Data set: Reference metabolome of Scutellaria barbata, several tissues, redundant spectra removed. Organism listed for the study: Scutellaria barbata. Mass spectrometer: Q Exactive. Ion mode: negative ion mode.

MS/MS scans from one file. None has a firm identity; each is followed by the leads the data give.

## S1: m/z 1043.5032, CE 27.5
73.030 23 "C3H5O2-"
83.014 7 "C4H3O2-"
85.030 8 "C4H5O2-"
87.009 5 "C3H3O3-"
89.025 39 "C3H5O3-"
97.030 2
101.025 51 "C4H5O3-"
113.025 20 "C5H5O3-"
119.035 17 "C4H7O4-"
125.025 6 "C6H5O3-"
131.035 9 "C5H7O4-"
143.035 10 "C6H7O4-"
149.046 4
161.046 22 "C6H9O5-"
179.056 53 "C6H11O6-"
203.056 12 "C8H11O6-"
221.067 31 "C8H13O7-"
305.088 2
407.333 2
409.348 2
411.329 5 "C28H43O2-"
425.344 3
453.338 18 "C30H45O3-"
467.141 2
471.348 100 "C30H47O4-"
472.352 2
485.364 5 "C31H49O4-"
513.359 15 "C32H49O5-"
527.163 7
555.370 2
573.379 2
675.415 3
693.424 2
939.499 4
957.510 4
999.519 10 "C50H79O20- (CO2 lost)"
Call: C51H79O22-; most likely C51H80O22 as [M-H]-. No structure assigned.

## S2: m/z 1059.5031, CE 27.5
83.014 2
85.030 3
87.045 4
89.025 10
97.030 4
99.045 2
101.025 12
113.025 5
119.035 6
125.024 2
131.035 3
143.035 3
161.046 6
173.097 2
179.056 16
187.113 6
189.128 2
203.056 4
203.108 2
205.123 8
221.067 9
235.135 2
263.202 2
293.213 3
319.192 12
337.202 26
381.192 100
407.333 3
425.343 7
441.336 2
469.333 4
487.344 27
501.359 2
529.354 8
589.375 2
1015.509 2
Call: Fragments with one fitting formula: 161.046 C6H9O5-, 119.035 C4H7O4-, 113.025 C5H5O3-, 101.025 C4H5O3-, 89.025 C3H5O3-. No formula scored well. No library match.

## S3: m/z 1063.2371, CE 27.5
101.025 1
110.001 3
119.014 1
137.996 1
163.004 11
165.991 3
171.045 1
184.053 3
193.066 2
196.053 2
198.032 2
209.061 2
211.040 5 "C13H7O3-"
212.048 1
224.048 2
237.056 2
239.035 6
240.043 1
255.066 1
267.030 11
268.038 100 "C15H8O5-•"
269.041 1
281.046 5 "C16H9O5-"
282.054 2
283.061 89 "C16H11O5-"
290.059 1
293.046 2
305.083 1
310.048 3
325.072 19 "C18H13O6-"
Call: Best ion formula, uncertain: C50H47O26-.

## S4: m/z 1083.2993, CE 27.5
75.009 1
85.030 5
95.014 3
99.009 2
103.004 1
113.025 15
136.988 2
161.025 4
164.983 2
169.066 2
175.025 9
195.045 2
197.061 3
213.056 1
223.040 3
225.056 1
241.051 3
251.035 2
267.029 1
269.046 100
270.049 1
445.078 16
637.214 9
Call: Fragments with one fitting formula: 113.025 C5H5O3-, 85.030 C4H5O2-. No formula scored well. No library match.

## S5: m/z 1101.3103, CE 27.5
85.030 6 "C4H5O2-"
89.024 1
95.014 3
101.024 1
113.025 12 "C5H5O3-"
132.022 2
133.030 24 "C8H5O2-"
135.045 14 "C8H7O2-"
161.025 69 "C9H5O3-"
165.991 1
179.035 4
286.049 1
301.072 2
315.109 2
461.167 5 "C20H29O12-"
623.199 100 "C29H35O15-"
624.201 2
Call: Best ion formula, uncertain: C51H57O27-.

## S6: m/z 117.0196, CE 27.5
73.030 100 "C3H5O2- (CO2 lost)"
74.033 3
99.009 8 "C4H3O3- (H2O lost)"
99.926 4
117.019 11 "C4H5O4- precursor"
Call: Likely Succinic acid, O=C(O)CCC(=O)O (C4H6O4, [M-H]-).
Chance of each structure for C4H6O4 [M-H]-: Succinic acid, O=C(O)CCC(=O)O 73%; other 27%

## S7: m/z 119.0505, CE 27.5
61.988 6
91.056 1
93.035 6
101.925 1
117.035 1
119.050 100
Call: Composition C8H7O-; not identified further.

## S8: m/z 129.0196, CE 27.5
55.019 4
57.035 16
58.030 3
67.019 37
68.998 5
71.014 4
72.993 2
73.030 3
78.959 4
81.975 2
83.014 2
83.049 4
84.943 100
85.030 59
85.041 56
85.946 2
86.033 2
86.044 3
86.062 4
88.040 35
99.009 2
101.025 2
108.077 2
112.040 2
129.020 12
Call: C5H5O4-; most likely C5H6O4 as [M-H]-. No structure assigned.

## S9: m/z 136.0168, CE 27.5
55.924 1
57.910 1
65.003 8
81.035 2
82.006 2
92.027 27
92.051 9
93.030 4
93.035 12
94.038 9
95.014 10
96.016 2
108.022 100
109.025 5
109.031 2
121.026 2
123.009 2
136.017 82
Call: Precursor loses CO to 108.022, CO2 to 92.027. Candidate ion formulas, none certain: C3H7NO3P-, score 0.71. Top candidate: [M-H]- of C3H8NO3P. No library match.

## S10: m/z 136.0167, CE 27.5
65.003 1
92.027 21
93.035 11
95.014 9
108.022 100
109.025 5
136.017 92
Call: Precursor loses CO to 108.022, CO2 to 92.027. Candidate ion formulas, none certain: C3H7NO3P-, score 0.66. Top candidate: [M-H]- of C3H8NO3P. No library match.

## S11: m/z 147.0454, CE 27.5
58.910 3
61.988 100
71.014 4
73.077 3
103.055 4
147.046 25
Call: Composition C9H7O2-; not identified further. Much of the strong signal is not assigned to this ion.

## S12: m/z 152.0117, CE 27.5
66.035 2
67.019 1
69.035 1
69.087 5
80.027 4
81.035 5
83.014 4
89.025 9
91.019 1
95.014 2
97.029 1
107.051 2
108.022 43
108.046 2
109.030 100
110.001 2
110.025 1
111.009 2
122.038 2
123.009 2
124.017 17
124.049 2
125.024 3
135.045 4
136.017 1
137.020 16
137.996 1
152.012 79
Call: Precursor loses CO to 124.017, CO2 to 108.022. Fragments with one fitting formula: 89.025 C3H5O3-. No formula scored well. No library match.

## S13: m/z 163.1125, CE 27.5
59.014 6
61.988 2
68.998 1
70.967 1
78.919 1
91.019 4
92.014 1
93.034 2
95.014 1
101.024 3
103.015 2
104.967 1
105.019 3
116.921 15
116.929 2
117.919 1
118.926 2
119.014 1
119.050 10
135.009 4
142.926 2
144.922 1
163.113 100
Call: Best ion formula, uncertain: C11H15O-. This spectrum alone may not be enough to confirm it.

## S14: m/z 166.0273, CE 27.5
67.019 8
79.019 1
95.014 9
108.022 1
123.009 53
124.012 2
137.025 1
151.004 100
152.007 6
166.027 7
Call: Fragments with one fitting formula: 67.019 C4H3O-. Candidate ion formulas, none certain: C4H9NO4P-, score 0.75. Top candidate: [M-H]- of C4H10NO4P. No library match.

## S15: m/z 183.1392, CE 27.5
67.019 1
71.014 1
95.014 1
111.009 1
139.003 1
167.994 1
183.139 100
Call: C11H19O2-; most likely C11H20O2 as [M-H]-. No structure assigned.

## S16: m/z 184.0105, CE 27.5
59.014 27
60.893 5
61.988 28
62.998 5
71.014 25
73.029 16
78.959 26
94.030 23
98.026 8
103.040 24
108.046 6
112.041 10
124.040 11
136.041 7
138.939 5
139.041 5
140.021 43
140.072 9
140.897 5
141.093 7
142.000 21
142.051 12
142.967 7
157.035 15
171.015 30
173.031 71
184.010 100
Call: Precursor loses C2H2O to 142.000, CO2 to 140.021. No formula scored well. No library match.
